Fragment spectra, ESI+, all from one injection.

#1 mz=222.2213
58.0656 11.44 C3H8N+;
69.0702 13.35 C5H9+;
70.0654 10.85 C4H8N+;
73.0286 49.61;
81.0700 39.72 C6H9+;
89.0597 28.22;
93.0699 20.39 C7H9+;
95.0855 37.52 C7H11+;
98.0964 29.39 C6H12N+;
107.0854 18.23 C8H11+;
109.0646 6.11;
109.1011 39.09 C8H13+;
121.1012 100.00 C9H13+;
123.1167 13.43 C9H15+ loss of C6H13N;
133.0859 9.36;
135.1169 23.07 C10H15+ loss of C5H13N;
137.0596 10.41;
149.1325 61.08 C11H17+ loss of C4H11N;
165.0546 46.51;
167.0704 7.92;
205.1950 64.99 C15H25+ loss of NH3;
222.2218 24.46 C15H28N+ (precursor)
Annotation?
Likely formula C15H27N ([M+H]+, ion C15H28N+). Estimated probability 0.81. Eluted at 187 s.

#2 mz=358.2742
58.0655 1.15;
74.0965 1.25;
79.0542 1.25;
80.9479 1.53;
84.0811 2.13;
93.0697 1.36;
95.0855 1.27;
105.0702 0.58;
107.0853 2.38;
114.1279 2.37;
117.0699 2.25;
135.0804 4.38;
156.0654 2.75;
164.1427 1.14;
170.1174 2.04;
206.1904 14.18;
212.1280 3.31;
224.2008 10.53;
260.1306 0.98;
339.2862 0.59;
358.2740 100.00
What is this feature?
Candidate ion formulas, none certain: C23H36NO2+ (79% of fragment height). If right, neutral C23H35NO2, [M+H]+. If C23H36NO2+: main product ions: 224.2008 C14H26NO+, 206.1904 C14H24N+, 170.1174 C9H16NO2+, 164.1427 C11H18N+, 135.0804 C9H11O+, 117.0699 C9H9+, 114.1279 C7H16N+, 107.0853 C8H11+, 105.0702 C8H9+, 95.0855 C7H11+, 93.0697 C7H9+, 84.0811 C5H10N+, 79.0542 C6H7+, 74.0965 C4H12N+, 58.0655 C3H8N+. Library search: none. Eluted at 181 s.

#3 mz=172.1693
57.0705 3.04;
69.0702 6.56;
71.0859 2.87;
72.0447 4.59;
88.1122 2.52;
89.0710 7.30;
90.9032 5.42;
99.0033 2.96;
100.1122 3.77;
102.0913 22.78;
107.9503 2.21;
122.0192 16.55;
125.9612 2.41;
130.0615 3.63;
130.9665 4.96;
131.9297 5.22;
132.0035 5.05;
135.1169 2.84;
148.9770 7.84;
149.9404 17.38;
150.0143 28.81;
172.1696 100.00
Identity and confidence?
Likely formula C10H21NO ([M+H]+, ion C10H22NO+). Eluted at 186 s.

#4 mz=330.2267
69.0702 4.14 C5H9+;
73.0285 6.24 C3H5O2+;
80.9483 4.99;
86.0963 5.83;
89.0598 6.99;
105.0697 7.19 C8H9+;
114.0936 4.34;
118.9509 4.56;
133.0857 6.19;
134.0886 4.24;
144.0444 100.00;
183.1127 27.37;
232.1331 24.78 C14H18NO2+ loss of C3H14O3;
284.1786 14.27;
294.2798 4.82;
312.2080 8.89
Annotation?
Ion formula probably C17H32NO5+. This scan alone may not settle the call. Estimated probability 0.86. Eluted at 183 s.

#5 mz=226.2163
55.0547 19.41 C4H7+;
57.0703 50.78 C4H9+;
69.0701 35.69 C5H9+;
74.0966 55.22 C4H12N+;
81.0700 19.79 C6H9+;
83.0856 49.90 C6H11+;
84.9597 14.31;
95.0855 25.05 C7H11+;
99.0440 19.87;
105.0697 12.95 C8H9+;
107.0852 21.48 C8H11+;
111.0804 45.73 C7H11O+;
119.0854 21.35 C9H11+;
121.1013 19.23 C9H13+;
133.1012 13.00;
135.1167 29.54;
147.1167 33.84;
161.1326 37.65;
162.0072 24.35;
162.1359 17.00;
179.1425 16.60;
226.2165 100.00 C14H28NO+ (precursor)
Annotation?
Ion formula probably C14H28NO+. Estimated probability 0.90. Eluted at 189 s.

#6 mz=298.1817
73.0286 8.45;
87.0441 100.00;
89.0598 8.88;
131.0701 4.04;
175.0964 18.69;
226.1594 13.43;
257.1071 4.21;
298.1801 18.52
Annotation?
Small ions: 89.0598 C4H9O2+, 87.0441 C4H7O2+, 73.0286 C3H5O2+. No confident formula. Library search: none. Eluted at 184 s.

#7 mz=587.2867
57.0341 7.52 C3H5O+;
70.0655 11.23 C4H8N+;
72.0810 10.19 C4H10N+;
73.0288 23.43 C3H5O2+;
79.8854 5.18;
79.9123 5.35;
84.0811 6.27 C5H10N+;
86.0964 56.69 C5H12N+;
87.0441 12.81 C4H7O2+;
89.0598 68.80;
102.0678 7.52;
129.1025 9.31 C6H13N2O+;
133.0863 34.11;
136.0760 6.07 C8H10NO+;
297.1242 8.15 C17H17N2O3+;
345.1016 6.71;
392.1991 5.91;
450.2030 58.35 C25H28N3O5+;
451.2102 5.61 C27H31O6+;
464.2169 100.00 C26H30N3O5+;
465.2243 40.09 C26H31N3O5+•;
587.2896 6.92 C33H39N4O6+ (precursor)
What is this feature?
Ion formula probably C33H39N4O6+. Estimated probability 0.70. Eluted at 179 s.

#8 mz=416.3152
73.0286 17.59 C3H5O2+;
79.0541 4.02 C6H7+;
81.0699 1.74 C6H9+;
86.0964 4.56 C5H12N+;
89.0597 43.41;
93.0698 5.20 C7H9+;
95.0854 4.40 C7H11+;
98.0963 1.84 C6H12N+;
105.0700 2.07 C8H9+;
107.0854 9.17 C8H11+;
119.0853 3.58 C9H11+;
121.1010 4.75 C9H13+;
128.1068 4.20 C7H14NO+;
132.1020 6.79 C6H14NO2+;
133.0858 24.90;
138.1279 2.17 C9H16N+;
177.1123 8.62;
371.2283 4.05;
398.3026 1.97;
416.3159 100.00 C26H42NO3+ (precursor)
What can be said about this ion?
Ion formula probably C26H42NO3+. Estimated probability 0.63. Eluted at 192 s.

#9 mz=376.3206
69.0702 6.29 C5H9+;
80.9481 1.26;
83.0492 1.35 C5H7O+;
89.0420 10.27;
93.0699 1.25 C7H9+;
95.0855 3.19 C7H11+;
105.0698 4.40 C8H9+;
107.0854 2.55 C8H11+;
109.1013 2.68 C8H13+;
121.1012 1.24 C9H13+;
134.0963 10.13 C9H12N+;
135.0804 1.43 C9H11O+;
135.1169 4.86 C10H15+;
137.1330 1.45 C10H17+;
148.1119 0.99 C10H14N+;
163.1115 1.21 C11H15O+;
177.1641 2.68 C13H21+;
201.1632 1.27 C15H21+;
219.1747 16.39 C15H23O+;
308.2577 16.31 C19H34NO2+ loss of C5H8;
330.2408 1.08;
376.3215 100.00 C24H42NO2+ (precursor)
What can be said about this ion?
Ion formula probably C24H42NO2+. Estimated probability 0.65. Eluted at 194 s.

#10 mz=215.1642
55.0547 11.49 C4H7+;
69.0701 15.15 C5H9+;
81.0699 33.11 C6H9+;
83.0856 18.53 C6H11+;
95.0855 58.20 C7H11+;
105.0699 21.97 C8H9+;
107.0854 14.42 C8H11+;
109.1013 10.70 C8H13+;
119.0856 32.91 C9H11+ loss of C3H12O3;
121.1011 20.50 C9H13+ loss of C3H10O3;
123.0805 10.13;
123.1170 8.58 C9H15+ loss of C3H8O3;
127.0754 7.91 C7H11O2+ loss of C5H12O;
133.1014 19.13 C10H13+ loss of C2H10O3;
135.1169 19.90 C10H15+ loss of C2H8O3;
137.1326 34.33 C10H17+ loss of C2H6O3;
141.0910 8.63 C8H13O2+ loss of C4H10O;
151.1479 8.30 C11H19+ loss of CH2O2 + H2O;
151.9389 9.72;
161.1324 100.00 C12H17+ loss of 3 H2O;
179.1429 67.87 C12H19O+ loss of 2 H2O;
197.1540 7.70 C12H21O2+ loss of H2O
What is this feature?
Likely formula C12H22O3 ([M+H]+, ion C12H23O3+). Estimated probability 0.85. Eluted at 184 s.

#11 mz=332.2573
59.0609 3.78;
69.0703 4.32 C5H9+;
81.0699 4.89 C6H9+;
93.0699 4.76 C7H9+;
95.0852 2.95 C7H11+;
109.1011 5.15 C8H13+;
111.8907 3.17;
149.0594 21.44 C9H9O2+;
269.1067 23.86;
272.2377 12.90 C19H30N+ loss of C2H4O2;
287.1136 5.39;
290.2454 4.49;
309.0963 4.40;
327.2606 3.30;
332.2580 100.00 C21H34NO2+ (precursor)
What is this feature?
Ion formula probably C21H34NO2+. Estimated probability 0.76. Eluted at 190 s.

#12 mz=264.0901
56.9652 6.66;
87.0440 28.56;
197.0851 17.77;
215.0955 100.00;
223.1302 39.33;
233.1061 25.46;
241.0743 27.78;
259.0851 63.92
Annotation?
Reads as metal adduct ion. Estimated probability 0.76. Eluted at 188 s.

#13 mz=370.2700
70.0654 14.62 C4H8N+;
73.0287 11.96 C3H5O2+;
87.0441 18.91 C4H7O2+;
89.0597 100.00;
133.0858 56.01;
177.1126 5.11;
232.1568 4.38;
233.1645 31.23;
246.1854 11.30 C16H24NO+;
329.1339 4.54;
352.2630 36.47;
370.2736 92.09 C22H37NNaO2+ (precursor)
Annotation?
Ion formula probably C22H37NNaO2+. Another ion of the same compound would help confirm this. Estimated probability 0.62. Eluted at 181 s.

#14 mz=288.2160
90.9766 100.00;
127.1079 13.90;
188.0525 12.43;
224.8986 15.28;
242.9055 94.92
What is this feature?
Ion formula probably C15H30NO4+. This scan alone may not settle the call. Some main peaks are unassigned, so the spectrum may be mixed. Eluted at 193 s.

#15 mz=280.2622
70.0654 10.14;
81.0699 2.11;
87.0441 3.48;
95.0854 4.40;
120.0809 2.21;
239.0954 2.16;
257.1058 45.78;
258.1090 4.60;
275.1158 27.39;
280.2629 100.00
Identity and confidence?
Small ions: 95.0854 C7H11+, 70.0654 C4H8N+. Possible markers: 70.0654 (proline immonium). No confident formula. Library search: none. Eluted at 183 s.

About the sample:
Source given for the study: environmental samples
Instrument: Q Exactive
Preparation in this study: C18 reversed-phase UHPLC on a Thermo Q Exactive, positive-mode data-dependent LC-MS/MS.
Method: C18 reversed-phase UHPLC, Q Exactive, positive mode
Dataset: EMP 500 Metabolomics
Accession: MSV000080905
